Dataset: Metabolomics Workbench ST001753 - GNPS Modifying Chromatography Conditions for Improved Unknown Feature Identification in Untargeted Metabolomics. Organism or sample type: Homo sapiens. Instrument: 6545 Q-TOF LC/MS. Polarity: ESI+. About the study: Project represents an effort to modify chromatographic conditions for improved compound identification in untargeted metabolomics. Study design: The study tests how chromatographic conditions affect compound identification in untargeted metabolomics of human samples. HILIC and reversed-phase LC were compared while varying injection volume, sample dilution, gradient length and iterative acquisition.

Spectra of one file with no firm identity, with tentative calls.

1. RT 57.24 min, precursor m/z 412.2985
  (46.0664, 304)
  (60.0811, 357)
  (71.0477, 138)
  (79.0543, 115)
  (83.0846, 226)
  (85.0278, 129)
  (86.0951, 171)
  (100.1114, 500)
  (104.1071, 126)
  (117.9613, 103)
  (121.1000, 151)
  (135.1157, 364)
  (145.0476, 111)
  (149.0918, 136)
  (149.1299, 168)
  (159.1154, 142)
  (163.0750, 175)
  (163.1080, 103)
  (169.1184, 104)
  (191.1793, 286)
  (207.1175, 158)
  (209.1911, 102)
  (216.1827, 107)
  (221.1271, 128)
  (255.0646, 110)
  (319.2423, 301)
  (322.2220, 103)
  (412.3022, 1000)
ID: By mass alone: 104.1071 C5H14NO+, 100.1114 C6H14N+, 85.0278 C4H5O2+, 83.0846 C6H11+, 79.0543 C6H7+, 60.0811 C3H10N+. Possible markers: 104.1071 (choline), 85.0278 (the acylcarnitine marker).

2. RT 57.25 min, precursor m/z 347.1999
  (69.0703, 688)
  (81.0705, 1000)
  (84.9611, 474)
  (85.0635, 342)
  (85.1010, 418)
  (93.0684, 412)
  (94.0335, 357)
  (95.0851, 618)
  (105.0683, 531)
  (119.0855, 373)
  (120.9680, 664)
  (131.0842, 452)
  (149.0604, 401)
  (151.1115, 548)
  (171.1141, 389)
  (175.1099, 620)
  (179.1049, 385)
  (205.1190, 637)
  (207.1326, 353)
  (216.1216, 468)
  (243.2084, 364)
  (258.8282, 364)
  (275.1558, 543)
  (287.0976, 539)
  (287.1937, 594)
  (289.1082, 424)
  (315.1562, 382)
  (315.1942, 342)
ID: By mass alone: 119.0855 C9H11+, 95.0851 C7H11+, 85.1010 C6H13+, 81.0705 C6H9+, 69.0703 C5H9+.

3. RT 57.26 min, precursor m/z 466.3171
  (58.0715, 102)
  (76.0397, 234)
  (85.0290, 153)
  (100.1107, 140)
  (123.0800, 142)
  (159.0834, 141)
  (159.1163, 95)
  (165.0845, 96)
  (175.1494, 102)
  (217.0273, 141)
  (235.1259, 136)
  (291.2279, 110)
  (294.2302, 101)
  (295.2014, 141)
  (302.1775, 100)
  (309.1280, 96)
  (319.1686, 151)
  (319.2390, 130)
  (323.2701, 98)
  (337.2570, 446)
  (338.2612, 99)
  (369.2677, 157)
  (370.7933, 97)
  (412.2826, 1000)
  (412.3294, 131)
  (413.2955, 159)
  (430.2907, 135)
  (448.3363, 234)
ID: Precursor loses 3 H2O to 412.2826. By mass alone: 159.1163 C12H15+, 85.0290 C4H5O2+, 76.0397 C2H6NO2+. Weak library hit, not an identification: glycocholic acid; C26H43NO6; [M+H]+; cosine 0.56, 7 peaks.

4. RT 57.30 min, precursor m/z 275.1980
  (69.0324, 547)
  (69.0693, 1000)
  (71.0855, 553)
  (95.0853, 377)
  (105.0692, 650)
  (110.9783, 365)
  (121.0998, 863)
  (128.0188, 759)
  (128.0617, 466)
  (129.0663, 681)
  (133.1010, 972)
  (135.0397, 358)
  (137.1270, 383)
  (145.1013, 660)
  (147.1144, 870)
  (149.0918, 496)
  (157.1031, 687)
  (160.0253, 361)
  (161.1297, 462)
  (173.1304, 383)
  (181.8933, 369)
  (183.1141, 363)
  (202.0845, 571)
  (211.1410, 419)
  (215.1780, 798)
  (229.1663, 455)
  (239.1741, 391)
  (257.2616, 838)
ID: By mass alone: 95.0853 C7H11+, 71.0855 C5H11+, 69.0693 C5H9+.

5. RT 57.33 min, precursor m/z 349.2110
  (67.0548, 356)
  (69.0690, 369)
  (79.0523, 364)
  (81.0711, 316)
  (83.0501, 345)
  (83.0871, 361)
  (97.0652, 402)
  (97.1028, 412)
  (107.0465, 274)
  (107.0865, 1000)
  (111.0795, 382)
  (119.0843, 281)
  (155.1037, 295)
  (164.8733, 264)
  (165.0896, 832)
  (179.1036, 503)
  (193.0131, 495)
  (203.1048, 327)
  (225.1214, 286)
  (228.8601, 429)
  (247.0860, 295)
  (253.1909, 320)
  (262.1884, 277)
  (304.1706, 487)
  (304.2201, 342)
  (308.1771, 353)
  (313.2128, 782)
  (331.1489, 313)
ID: By mass alone: 107.0865 C8H11+, 97.0652 C6H9O+, 83.0501 C5H7O+, 69.0690 C5H9+, 67.0548 C5H7+.

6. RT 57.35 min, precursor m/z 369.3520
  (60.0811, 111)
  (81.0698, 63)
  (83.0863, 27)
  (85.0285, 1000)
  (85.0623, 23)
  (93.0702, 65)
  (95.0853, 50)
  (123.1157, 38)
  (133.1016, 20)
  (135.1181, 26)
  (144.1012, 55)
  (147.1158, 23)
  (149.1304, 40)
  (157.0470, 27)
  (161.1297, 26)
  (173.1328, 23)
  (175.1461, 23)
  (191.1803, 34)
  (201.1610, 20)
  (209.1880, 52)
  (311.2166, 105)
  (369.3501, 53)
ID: By mass alone: 93.0702 C7H9+, 85.0285 C4H5O2+, 81.0698 C6H9+, 60.0811 C3H10N+. Possible markers: 85.0285 (the acylcarnitine marker).

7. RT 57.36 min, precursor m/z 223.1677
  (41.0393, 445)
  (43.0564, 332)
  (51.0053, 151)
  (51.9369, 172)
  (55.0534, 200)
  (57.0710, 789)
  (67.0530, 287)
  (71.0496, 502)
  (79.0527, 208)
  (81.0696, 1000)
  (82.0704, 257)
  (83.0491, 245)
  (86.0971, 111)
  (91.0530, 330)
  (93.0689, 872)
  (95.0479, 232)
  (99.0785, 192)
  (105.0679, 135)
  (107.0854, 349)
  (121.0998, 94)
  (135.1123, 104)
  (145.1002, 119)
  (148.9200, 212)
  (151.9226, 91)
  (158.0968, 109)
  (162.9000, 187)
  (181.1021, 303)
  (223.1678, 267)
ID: By mass alone: 107.0854 C8H11+, 86.0971 C5H12N+, 81.0696 C6H9+, 71.0496 C4H7O+, 55.0534 C4H7+, 41.0393 C3H5+.

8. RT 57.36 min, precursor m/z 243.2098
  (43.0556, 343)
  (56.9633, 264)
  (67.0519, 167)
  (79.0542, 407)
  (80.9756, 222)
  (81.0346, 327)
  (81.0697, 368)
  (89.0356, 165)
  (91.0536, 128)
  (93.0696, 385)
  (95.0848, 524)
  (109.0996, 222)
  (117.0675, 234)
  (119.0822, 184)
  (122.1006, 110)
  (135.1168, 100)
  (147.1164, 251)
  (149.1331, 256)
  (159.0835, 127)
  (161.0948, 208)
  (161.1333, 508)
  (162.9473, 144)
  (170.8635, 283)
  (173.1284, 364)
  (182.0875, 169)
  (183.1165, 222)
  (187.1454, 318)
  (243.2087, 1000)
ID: By mass alone: 161.1333 C12H17+, 149.1331 C11H17+, 147.1164 C11H15+, 135.1168 C10H15+, 93.0696 C7H9+, 91.0536 C7H7+, 81.0697 C6H9+, 79.0542 C6H7+. Possible markers: 91.0536 (benzyl or tropylium). Tentative formulas, best first: C18H27+ (40% of fragment height).

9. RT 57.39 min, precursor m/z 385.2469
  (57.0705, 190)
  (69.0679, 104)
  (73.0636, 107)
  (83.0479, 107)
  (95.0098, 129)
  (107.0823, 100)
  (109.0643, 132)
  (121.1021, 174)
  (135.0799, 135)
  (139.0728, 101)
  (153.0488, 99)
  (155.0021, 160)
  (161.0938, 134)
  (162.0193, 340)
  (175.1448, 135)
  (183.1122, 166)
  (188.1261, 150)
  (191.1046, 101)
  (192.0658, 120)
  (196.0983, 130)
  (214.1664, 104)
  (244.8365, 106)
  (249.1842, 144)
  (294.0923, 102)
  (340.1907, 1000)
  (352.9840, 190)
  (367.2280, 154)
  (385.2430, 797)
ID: By mass alone: 121.1021 C9H13+, 57.0705 C4H9+. Tentative formulas, best first: C23H33N2O3+ (68% of fragment height).

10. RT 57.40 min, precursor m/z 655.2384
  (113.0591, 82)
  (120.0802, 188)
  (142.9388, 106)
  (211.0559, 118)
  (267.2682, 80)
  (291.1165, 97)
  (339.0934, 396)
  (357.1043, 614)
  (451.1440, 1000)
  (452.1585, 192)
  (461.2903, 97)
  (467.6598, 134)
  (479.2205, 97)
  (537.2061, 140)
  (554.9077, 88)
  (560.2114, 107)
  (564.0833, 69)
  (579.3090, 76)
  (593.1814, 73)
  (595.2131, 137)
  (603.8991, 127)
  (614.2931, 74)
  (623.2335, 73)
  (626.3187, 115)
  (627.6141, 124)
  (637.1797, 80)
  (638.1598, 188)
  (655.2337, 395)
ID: Precursor loses C2H4O2 to 595.2131, C8H13NO5 to 452.1585. By mass alone: 120.0802 C8H10N+. Possible markers: 120.0802 (phenylalanine immonium).

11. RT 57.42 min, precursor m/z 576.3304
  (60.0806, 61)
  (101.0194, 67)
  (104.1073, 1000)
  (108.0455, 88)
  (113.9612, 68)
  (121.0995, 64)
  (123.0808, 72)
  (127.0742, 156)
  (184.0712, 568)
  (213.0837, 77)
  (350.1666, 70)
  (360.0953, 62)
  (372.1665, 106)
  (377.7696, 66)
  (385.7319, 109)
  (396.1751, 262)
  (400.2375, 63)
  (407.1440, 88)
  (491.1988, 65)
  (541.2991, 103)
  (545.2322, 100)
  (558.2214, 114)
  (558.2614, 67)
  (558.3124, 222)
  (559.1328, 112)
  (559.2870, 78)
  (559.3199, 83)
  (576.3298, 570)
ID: Likely formula C28H50NO9P ([M+H]+, ion C28H51NO9P+).
Peak assignments: 576.3298: C28H51NO9P+ (precursor); 407.1440: C17H28O9P+; 396.1751: C16H31NO8P+; 127.0742: C7H11O2+; 123.0808: C8H11O+; 108.0455: C6H6NO+; 104.1073: C5H14NO+; 60.0806: C3H10N+

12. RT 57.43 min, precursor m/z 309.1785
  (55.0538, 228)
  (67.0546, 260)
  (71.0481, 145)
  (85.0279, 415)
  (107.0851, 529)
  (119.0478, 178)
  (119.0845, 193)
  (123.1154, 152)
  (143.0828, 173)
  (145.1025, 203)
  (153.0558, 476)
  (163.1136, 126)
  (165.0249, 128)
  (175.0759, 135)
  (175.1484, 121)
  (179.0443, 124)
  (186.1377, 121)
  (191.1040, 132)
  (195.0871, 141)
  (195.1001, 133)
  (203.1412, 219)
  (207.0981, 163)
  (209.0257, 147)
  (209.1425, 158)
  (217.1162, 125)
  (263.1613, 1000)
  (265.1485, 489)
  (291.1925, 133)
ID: By mass alone: 107.0851 C8H11+, 85.0279 C4H5O2+, 67.0546 C5H7+, 55.0538 C4H7+.

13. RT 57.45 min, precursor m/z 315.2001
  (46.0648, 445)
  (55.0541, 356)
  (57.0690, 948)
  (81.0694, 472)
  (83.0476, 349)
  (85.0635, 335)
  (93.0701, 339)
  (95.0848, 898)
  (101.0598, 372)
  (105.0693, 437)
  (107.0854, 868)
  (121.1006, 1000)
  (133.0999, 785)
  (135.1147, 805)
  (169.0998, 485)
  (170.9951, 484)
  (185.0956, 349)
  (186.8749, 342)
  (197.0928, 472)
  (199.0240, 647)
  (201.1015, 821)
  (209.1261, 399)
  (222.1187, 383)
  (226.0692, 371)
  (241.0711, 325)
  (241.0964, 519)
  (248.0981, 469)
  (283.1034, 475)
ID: By mass alone: 121.1006 C9H13+, 107.0854 C8H11+, 105.0693 C8H9+, 93.0701 C7H9+, 81.0694 C6H9+, 57.0690 C4H9+, 55.0541 C4H7+, 46.0648 C2H8N+.

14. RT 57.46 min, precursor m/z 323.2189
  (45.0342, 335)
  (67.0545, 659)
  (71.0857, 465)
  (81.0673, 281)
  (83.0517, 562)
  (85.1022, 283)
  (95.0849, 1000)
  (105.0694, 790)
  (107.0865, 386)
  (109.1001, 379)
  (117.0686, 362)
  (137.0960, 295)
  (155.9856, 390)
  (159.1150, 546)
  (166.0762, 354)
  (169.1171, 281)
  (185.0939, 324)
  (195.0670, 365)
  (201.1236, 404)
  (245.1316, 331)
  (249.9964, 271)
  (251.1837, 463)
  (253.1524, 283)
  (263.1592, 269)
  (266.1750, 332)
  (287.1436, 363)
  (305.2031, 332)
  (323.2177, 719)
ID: By mass alone: 107.0865 C8H11+, 105.0694 C8H9+, 95.0849 C7H11+, 85.1022 C6H13+, 71.0857 C5H11+, 67.0545 C5H7+, 45.0342 C2H5O+.

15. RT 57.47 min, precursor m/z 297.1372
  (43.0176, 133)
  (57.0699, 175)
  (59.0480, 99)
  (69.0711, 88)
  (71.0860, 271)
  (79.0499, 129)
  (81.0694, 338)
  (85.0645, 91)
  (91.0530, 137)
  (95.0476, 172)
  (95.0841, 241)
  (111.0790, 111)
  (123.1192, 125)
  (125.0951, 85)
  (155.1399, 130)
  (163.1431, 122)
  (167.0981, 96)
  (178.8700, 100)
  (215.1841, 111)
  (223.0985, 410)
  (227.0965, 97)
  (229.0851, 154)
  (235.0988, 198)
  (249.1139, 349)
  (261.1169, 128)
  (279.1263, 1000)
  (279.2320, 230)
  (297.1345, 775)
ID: Precursor loses H2O to 279.1263, 2 H2O to 261.1169. By mass alone: 81.0694 C6H9+, 71.0860 C5H11+, 59.0480 C3H7O+, 57.0699 C4H9+, 43.0176 C2H3O+. Tentative formulas, best first: C15H22ClN2O2+ (70% of fragment height).

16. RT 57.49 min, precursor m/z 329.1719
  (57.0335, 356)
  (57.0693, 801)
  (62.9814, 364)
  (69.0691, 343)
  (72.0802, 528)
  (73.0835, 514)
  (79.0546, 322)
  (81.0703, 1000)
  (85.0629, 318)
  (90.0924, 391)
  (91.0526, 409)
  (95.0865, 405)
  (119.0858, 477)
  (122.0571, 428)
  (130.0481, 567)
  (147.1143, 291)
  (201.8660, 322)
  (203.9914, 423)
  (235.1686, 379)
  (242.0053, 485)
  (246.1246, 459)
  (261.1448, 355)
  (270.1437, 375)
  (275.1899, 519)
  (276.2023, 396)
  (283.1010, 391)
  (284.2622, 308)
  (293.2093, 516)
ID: By mass alone: 119.0858 C9H11+, 95.0865 C7H11+, 90.0924 C4H12NO+, 81.0703 C6H9+, 79.0546 C6H7+, 72.0802 C4H10N+, 69.0691 C5H9+, 57.0693 C4H9+, 57.0335 C3H5O+.

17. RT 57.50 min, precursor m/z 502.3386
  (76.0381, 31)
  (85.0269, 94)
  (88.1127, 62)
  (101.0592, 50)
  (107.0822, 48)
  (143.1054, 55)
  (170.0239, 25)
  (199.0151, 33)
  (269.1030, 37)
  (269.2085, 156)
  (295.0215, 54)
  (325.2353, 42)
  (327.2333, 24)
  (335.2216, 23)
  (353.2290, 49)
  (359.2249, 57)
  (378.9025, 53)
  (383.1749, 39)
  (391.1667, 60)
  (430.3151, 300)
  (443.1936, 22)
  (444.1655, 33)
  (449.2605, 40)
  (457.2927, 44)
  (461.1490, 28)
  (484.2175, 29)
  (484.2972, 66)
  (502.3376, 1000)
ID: By mass alone: 88.1127 C5H14N+, 76.0381 C2H6NO2+.

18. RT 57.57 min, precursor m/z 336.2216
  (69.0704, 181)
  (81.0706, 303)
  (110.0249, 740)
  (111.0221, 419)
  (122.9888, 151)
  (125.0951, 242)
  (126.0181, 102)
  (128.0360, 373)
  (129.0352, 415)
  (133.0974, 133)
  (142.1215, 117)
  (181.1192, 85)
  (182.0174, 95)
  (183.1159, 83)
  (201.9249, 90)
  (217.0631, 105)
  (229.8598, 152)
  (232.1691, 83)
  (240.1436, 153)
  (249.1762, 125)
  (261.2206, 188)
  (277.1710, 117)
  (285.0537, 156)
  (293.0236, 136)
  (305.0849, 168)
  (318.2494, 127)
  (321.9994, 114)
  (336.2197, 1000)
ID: By mass alone: 126.0181 C5H4NO3+, 81.0706 C6H9+, 69.0704 C5H9+.

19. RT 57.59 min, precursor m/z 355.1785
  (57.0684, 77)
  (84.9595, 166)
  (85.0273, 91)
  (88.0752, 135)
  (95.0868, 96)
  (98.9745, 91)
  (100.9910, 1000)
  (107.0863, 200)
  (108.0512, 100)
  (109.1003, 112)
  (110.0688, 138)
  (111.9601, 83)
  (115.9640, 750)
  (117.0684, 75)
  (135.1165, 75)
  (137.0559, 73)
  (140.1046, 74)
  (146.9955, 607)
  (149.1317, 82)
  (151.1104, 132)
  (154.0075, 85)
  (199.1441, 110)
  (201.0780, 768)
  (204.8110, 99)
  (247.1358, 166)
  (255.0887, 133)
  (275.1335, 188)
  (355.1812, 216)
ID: By mass alone: 149.1317 C11H17+, 135.1165 C10H15+, 107.0863 C8H11+, 88.0752 C4H10NO+.
